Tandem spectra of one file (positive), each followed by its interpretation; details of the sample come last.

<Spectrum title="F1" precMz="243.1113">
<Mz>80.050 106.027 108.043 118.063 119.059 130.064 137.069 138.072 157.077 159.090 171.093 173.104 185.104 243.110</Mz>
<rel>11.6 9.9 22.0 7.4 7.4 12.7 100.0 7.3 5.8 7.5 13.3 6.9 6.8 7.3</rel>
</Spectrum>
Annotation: Fragments with one fitting formula: 119.059 C7H7N2+, 118.063 C8H8N+. Candidate ion formulas, none certain: C14H15N2O2+ (58% of fragment height). RT 3.1 min.

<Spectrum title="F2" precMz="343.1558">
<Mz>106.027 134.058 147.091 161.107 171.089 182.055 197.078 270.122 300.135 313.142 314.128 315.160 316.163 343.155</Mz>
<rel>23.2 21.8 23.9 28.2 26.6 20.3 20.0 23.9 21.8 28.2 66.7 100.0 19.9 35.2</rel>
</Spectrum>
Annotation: Reads as calcium adduct ion (CaC16H30NO2Cl+). (p = 0.52). RT 3.1 min.

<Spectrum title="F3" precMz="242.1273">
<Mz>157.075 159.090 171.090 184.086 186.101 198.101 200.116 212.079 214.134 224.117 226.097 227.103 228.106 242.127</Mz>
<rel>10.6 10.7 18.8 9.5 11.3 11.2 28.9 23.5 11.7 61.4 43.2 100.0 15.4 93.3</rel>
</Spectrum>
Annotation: Tentative composition C14H16N3O+. (p = 0.70). RT 3.1 min.
Peaks:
157.075 C10H9N2+ (loss of C4H7NO)
186.101 C11H12N3+ (loss of C3H4O)
198.101 C12H12N3+ (loss of C2H4O)
200.116 C12H14N3+ (loss of C2H2O)
212.079 C12H10N3O+ (loss of C2H6)
224.117 C14H14N3+ (loss of H2O)
227.103 C13H13N3O+•
242.127 C14H16N3O+ precursor

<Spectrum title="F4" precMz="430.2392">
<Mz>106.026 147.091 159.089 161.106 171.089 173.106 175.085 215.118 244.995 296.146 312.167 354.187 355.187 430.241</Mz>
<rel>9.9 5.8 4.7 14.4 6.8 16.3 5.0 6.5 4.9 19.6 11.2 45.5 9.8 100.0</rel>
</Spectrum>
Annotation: Fragments with one fitting formula: 173.106 C11H13N2+, 161.106 C10H13N2+. RT 3.1 min.

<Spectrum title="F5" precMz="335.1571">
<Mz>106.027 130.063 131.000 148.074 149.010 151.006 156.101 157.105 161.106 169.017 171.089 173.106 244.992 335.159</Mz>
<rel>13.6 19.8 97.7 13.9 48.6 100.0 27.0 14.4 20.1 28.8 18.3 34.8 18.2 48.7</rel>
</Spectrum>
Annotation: Mass differences fit C6H10O5 to 173.106. Fragments with one fitting formula: 173.106 C11H13N2+, 161.106 C10H13N2+, 156.101 C8H14NO2+. RT 3.2 min.

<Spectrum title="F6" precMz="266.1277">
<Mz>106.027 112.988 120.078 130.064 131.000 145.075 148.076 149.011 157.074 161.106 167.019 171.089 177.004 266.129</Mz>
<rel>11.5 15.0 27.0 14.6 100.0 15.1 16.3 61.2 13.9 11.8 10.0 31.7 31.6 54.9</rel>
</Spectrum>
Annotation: Fragments with one fitting formula: 157.074 C10H9N2+, 145.075 C9H9N2+. RT 3.2 min.

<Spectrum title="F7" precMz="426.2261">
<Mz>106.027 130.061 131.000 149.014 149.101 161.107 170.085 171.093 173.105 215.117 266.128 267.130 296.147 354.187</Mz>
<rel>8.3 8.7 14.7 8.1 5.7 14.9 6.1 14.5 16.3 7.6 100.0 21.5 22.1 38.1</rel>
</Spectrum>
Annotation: Tentative composition C23H29FN5O2+. (p = 0.53). RT 3.2 min.
Peaks:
106.027 C6H4NO+
149.101 C4H13N4O2+
161.107 C7H14FN2O+
173.105 C11H13N2+
215.117 C10H16FN2O2+
266.128 C13H17FN3O2+
354.187 C19H24N5O2+ (loss of C4H5F)

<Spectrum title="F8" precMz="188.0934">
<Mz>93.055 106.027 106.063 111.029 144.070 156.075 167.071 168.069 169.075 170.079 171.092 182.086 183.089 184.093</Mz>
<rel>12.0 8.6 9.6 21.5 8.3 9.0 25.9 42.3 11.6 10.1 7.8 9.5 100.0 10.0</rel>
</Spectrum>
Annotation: No annotation. RT 3.2 min.

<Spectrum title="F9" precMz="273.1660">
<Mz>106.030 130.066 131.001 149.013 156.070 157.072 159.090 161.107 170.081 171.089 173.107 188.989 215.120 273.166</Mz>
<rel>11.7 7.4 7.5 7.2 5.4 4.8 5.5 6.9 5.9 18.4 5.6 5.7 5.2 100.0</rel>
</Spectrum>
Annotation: No confident match or formula. RT 3.3 min.

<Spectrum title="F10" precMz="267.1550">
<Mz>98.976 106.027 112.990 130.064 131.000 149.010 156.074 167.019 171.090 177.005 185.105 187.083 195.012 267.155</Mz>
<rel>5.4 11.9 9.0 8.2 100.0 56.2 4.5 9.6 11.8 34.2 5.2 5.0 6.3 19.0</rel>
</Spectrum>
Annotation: No confident match or formula. RT 3.3 min.

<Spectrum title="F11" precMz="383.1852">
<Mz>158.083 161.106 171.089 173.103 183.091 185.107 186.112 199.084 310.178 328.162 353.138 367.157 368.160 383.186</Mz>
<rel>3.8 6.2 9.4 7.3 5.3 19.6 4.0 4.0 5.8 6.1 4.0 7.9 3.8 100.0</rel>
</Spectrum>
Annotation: Tentative composition C23H28ClN2O+. A better scan would help confirm this. (p = 0.72). RT 3.4 min.
Peaks:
161.106 C10H13N2+
185.107 C11H18Cl+
199.084 C12H11N2O+
353.138 C21H22ClN2O+ (loss of C2H6)
Possible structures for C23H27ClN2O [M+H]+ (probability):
CC(C)c1ccc2cncn2c1C(O)C1CCC(c2ccc(Cl)cc2)CC1 0.13
CC(C)c1ccc2cncn2c1C(O)C1CCC(c2cccc(Cl)c2)CC1 0.12
not listed 0.75

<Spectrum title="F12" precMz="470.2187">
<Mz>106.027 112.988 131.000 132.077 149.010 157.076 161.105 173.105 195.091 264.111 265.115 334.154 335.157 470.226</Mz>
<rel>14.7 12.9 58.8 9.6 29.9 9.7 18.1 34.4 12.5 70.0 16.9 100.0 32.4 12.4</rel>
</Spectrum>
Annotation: Fragments with one fitting formula: 173.105 C11H13N2+, 161.105 C10H13N2+. RT 3.4 min.

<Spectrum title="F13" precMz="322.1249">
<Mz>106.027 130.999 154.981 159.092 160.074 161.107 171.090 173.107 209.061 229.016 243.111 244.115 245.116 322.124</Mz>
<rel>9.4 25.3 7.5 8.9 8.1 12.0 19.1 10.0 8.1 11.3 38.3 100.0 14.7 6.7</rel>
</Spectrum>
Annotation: Not annotated. RT 3.4 min.

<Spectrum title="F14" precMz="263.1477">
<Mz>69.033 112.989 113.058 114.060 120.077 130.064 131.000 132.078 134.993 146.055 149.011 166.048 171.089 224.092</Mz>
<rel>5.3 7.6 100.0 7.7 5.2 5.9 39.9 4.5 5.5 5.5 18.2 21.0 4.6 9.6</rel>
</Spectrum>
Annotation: Fragments with one fitting formula: 69.033 C4H5O+. RT 3.4 min.

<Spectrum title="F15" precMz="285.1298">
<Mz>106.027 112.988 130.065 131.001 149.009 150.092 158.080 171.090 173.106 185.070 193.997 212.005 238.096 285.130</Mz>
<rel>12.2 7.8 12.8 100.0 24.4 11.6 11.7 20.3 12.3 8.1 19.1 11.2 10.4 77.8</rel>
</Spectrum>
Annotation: Fragments with one fitting formula: 173.106 C11H13N2+. RT 3.5 min.

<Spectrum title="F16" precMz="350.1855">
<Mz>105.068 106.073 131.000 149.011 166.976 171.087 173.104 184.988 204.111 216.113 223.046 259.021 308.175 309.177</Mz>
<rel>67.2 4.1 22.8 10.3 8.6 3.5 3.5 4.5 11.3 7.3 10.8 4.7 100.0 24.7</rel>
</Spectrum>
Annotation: Mass differences fit C2H2O to 308.175. Fragments with one fitting formula: 105.068 C8H9+. RT 3.5 min.

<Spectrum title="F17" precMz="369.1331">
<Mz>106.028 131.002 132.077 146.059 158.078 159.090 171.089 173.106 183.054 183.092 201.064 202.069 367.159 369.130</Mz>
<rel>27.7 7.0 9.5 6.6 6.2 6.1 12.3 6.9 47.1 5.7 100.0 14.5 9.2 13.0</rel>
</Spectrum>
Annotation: Not annotated. RT 3.6 min.

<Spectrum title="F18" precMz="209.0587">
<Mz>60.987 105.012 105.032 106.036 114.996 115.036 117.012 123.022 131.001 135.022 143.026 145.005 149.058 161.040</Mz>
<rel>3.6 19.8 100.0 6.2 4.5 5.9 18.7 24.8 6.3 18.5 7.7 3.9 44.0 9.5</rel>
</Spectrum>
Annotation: The ion at 105.032 would be the monomer if this is a proton-bound dimer. Candidate ion formulas, none certain: C14H9O2+ (41% of fragment height). RT 3.7 min.

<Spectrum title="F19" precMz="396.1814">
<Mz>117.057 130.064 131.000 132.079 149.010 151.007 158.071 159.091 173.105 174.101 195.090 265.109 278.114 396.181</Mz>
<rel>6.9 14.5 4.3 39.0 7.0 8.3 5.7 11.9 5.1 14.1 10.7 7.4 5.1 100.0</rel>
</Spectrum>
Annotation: Fragments with one fitting formula: 173.105 C11H13N2+. RT 4.4 min.

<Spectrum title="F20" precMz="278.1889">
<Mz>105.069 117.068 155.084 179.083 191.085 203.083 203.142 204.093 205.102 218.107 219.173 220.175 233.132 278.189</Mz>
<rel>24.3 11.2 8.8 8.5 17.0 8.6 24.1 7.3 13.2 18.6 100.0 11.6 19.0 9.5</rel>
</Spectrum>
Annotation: Tentative composition C20H24N+. Much of the strong signal is not assigned to this ion. RT 4.6 min.

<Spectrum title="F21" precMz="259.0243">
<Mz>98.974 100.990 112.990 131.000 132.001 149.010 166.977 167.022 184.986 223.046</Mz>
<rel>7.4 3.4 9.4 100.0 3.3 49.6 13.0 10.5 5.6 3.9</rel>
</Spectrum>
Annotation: Reads as metal adduct ion. (p = 0.82). RT 4.7 min.

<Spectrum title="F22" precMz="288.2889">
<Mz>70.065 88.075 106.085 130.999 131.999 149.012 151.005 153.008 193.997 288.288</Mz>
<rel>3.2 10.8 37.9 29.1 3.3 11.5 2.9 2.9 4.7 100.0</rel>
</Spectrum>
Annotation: Fragments with one fitting formula: 106.085 C4H12NO2+, 88.075 C4H10NO+, 70.065 C4H8N+. RT 5.5 min.

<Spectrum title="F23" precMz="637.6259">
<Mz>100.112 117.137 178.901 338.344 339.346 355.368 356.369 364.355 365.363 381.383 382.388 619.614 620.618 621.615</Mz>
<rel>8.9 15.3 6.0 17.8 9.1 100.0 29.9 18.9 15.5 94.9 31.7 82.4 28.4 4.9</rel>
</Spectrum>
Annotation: Mass differences fit H2O to 619.614. Fragments with one fitting formula: 117.137 C6H17N2+. RT 10.1 min.

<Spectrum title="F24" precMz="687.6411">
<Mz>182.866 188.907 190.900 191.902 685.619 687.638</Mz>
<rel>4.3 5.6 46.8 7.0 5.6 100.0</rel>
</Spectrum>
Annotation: Reads as inorganic or metal-containing ion. (p = 0.65). RT 10.8 min.

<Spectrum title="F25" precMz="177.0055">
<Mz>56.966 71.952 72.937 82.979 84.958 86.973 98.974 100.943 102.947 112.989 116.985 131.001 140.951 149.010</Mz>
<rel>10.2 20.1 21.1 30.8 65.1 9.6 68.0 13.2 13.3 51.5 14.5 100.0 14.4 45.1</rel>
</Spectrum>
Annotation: Reads as calcium adduct ion (CaC4H9O5+). (p = 0.95). RT 12.3 min.

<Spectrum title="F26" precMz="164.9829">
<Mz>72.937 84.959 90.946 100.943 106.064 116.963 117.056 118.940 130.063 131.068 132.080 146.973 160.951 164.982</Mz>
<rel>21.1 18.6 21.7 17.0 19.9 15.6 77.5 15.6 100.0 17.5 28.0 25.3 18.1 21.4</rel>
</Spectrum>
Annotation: Mass differences fit H2O to 146.973. RT 12.3 min.

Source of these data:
Sample origin: Mus musculus
Instrument: maXis
Study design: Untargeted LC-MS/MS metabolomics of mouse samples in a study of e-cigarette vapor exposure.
Extract: methanol
Method: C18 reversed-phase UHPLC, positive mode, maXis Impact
Study: SEED - - E-cig
